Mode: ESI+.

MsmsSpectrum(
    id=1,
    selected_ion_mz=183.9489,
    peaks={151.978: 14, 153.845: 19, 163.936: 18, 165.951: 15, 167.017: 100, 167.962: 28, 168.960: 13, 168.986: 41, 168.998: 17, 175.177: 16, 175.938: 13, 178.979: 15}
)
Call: Likely inorganic or metal-containing ion. Elutes at 123 s.

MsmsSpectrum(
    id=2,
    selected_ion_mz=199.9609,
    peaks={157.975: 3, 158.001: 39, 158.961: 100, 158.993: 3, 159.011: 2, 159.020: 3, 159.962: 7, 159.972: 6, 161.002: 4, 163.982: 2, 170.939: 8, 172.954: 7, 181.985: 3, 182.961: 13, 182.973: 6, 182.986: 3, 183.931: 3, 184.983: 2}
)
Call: Likely inorganic or metal-containing ion. Elutes at 125 s.

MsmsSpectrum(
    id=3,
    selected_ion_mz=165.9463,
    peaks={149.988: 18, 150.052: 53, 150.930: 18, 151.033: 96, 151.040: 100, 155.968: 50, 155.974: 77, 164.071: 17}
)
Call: Likely inorganic or metal-containing ion. This scan alone may not settle the call. Elutes at 125 s.

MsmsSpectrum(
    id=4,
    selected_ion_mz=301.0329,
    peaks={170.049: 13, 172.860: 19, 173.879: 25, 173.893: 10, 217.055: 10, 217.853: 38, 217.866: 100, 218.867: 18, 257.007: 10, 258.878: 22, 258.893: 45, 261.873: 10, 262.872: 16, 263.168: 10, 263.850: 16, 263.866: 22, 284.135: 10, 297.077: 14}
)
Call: Likely inorganic or metal-containing ion. Elutes at 125 s.

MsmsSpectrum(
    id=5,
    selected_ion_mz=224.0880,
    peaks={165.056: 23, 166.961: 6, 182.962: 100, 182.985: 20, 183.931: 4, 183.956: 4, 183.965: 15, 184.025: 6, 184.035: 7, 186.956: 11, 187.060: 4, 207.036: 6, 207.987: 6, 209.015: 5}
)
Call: Likely inorganic or metal-containing ion. This scan alone may not settle the call. Elutes at 126 s.

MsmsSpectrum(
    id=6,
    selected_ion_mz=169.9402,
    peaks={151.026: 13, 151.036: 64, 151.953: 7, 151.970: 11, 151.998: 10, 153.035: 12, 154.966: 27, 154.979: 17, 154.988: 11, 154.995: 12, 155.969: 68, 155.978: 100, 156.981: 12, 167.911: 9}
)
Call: Likely inorganic or metal-containing ion. This scan alone may not settle the call. Elutes at 126 s.

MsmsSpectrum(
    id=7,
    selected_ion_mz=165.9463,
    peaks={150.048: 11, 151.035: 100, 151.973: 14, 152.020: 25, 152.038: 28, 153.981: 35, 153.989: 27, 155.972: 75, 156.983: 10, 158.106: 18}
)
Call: Likely inorganic or metal-containing ion. This scan alone may not settle the call. Elutes at 127 s.

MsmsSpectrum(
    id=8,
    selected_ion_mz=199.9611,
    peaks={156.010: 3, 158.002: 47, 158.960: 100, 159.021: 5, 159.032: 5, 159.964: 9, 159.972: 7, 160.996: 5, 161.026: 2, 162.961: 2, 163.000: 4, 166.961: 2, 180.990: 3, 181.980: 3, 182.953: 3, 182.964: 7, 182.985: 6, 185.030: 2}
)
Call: Likely inorganic or metal-containing ion. Elutes at 127 s.

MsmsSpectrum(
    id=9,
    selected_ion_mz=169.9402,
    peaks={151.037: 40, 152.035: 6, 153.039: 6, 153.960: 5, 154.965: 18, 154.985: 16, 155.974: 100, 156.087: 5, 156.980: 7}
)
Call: Likely inorganic or metal-containing ion. This scan alone may not settle the call. Elutes at 128 s.

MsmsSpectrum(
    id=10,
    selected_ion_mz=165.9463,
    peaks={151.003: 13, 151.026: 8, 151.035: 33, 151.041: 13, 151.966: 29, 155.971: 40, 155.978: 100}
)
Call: Likely inorganic or metal-containing ion. This scan alone may not settle the call. Elutes at 129 s.

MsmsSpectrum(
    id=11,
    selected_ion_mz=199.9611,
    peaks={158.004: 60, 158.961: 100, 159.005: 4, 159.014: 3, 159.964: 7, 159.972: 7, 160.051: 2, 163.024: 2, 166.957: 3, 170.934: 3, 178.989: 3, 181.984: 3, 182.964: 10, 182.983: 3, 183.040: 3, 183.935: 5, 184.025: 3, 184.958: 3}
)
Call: Likely inorganic or metal-containing ion. Elutes at 129 s.

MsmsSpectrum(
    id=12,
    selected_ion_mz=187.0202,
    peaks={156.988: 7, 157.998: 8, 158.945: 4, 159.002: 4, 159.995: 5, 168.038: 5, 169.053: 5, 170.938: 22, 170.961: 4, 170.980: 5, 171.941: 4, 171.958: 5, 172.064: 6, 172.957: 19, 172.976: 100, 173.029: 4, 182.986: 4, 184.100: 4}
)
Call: Likely inorganic or metal-containing ion. Elutes at 129 s.

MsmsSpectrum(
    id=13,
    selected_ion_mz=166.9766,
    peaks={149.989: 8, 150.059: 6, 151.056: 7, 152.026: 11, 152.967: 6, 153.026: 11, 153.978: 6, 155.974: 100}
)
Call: Likely inorganic or metal-containing ion. This scan alone may not settle the call. Elutes at 129 s.

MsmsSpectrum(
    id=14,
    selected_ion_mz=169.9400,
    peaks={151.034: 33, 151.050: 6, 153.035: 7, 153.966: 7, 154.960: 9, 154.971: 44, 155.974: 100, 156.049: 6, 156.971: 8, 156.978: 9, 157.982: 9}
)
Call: Likely inorganic or metal-containing ion. This scan alone may not settle the call. Elutes at 130 s.

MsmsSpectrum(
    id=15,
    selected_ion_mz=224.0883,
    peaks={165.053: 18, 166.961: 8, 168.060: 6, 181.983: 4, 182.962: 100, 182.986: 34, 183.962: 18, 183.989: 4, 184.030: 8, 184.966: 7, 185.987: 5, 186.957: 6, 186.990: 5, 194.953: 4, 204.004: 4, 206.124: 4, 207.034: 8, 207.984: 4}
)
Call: Likely inorganic or metal-containing ion. Elutes at 130 s.

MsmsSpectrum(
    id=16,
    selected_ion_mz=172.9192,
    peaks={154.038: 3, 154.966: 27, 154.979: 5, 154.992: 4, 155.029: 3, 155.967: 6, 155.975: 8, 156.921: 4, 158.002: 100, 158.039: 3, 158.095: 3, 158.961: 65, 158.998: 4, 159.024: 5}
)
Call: Likely inorganic or metal-containing ion. This scan alone may not settle the call. Elutes at 131 s.

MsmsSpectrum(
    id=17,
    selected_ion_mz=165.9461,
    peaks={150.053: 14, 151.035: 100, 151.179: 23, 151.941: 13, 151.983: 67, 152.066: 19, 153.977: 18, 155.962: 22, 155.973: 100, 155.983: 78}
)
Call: Likely inorganic or metal-containing ion. Elutes at 131 s.

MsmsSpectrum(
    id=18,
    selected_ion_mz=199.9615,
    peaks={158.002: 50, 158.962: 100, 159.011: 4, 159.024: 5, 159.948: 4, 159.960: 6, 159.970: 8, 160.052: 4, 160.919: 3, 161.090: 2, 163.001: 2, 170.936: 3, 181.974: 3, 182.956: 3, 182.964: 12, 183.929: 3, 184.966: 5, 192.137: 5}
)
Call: Likely inorganic or metal-containing ion. Elutes at 131 s.

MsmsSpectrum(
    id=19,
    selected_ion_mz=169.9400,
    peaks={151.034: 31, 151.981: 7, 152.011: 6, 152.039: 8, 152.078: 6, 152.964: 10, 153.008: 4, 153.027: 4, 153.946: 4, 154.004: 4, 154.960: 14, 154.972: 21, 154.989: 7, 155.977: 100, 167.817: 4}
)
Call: Likely inorganic or metal-containing ion. This scan alone may not settle the call. Elutes at 132 s.

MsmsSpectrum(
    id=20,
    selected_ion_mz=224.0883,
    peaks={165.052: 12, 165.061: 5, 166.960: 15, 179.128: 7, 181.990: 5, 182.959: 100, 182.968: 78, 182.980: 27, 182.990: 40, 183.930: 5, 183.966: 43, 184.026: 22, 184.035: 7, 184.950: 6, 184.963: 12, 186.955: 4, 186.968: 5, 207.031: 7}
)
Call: Likely inorganic or metal-containing ion. This scan alone may not settle the call. Elutes at 132 s.

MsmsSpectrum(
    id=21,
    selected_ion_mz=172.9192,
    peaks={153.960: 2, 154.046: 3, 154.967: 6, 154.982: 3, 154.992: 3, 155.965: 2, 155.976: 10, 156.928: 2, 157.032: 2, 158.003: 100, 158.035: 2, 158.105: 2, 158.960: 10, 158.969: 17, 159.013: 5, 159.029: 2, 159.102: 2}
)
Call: Likely inorganic or metal-containing ion. This scan alone may not settle the call. Elutes at 133 s.

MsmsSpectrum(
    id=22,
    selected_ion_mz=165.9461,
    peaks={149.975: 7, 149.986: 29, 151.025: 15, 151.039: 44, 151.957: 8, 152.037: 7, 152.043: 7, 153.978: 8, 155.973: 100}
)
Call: Likely inorganic or metal-containing ion. Elutes at 133 s.

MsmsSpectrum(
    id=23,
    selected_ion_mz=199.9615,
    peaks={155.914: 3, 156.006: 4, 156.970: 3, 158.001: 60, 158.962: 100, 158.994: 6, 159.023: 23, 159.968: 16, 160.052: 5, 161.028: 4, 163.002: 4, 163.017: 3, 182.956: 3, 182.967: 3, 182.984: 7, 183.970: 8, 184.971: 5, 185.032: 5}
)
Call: Likely inorganic or metal-containing ion. Elutes at 134 s.

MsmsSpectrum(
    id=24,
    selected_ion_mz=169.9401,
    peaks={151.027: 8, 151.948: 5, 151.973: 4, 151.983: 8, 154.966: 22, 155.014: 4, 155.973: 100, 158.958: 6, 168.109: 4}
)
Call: Likely inorganic or metal-containing ion. Elutes at 135 s.

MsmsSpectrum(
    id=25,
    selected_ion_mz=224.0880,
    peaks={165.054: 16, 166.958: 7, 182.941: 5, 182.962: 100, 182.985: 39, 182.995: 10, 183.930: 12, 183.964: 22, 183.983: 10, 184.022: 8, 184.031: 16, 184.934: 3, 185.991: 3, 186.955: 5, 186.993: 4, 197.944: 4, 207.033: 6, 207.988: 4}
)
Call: Likely inorganic or metal-containing ion. This scan alone may not settle the call. Elutes at 135 s.

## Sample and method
Organism: Zostera marina
Run details: extract: leaf surface, isopropanol dipping; method: UPLC-QTOF DDA MS/MS, 1 uL injection; material: leaf
Dataset: Zostera 171106 CDWpeak 150-1200mz
Keywords: seagrass
MassIVE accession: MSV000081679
